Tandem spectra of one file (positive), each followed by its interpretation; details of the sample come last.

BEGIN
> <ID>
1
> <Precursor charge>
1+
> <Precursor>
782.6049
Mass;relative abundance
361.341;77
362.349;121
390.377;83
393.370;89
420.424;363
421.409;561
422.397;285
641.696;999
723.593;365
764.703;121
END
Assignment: Best ion formula, uncertain: C45H85NO7P+. A better scan would help confirm this. Some main peaks are unassigned, so the spectrum may be mixed. Observed at 61.0 min.

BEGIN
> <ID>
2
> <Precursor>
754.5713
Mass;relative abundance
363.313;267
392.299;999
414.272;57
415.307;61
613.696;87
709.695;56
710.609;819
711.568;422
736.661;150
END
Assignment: Ion formula C43H81NO7P+; adduct and structure open. A better scan would help confirm this. Observed at 60.6 min.

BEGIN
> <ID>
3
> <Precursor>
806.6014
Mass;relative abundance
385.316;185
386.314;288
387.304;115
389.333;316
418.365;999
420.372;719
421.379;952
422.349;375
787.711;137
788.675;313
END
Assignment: Best ion formula, uncertain: C47H85NO7P+. A better scan would help confirm this. Observed at 60.5 min.

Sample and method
Sample origin: Homo sapiens
Acquired on: LTQ Orbitrap Velos
Material: Calu-3 2B4 cells
Treatment: MERS-CoV expressing RFP infection
Method: lipidomics, positive mode
Time: 12 hours
Project: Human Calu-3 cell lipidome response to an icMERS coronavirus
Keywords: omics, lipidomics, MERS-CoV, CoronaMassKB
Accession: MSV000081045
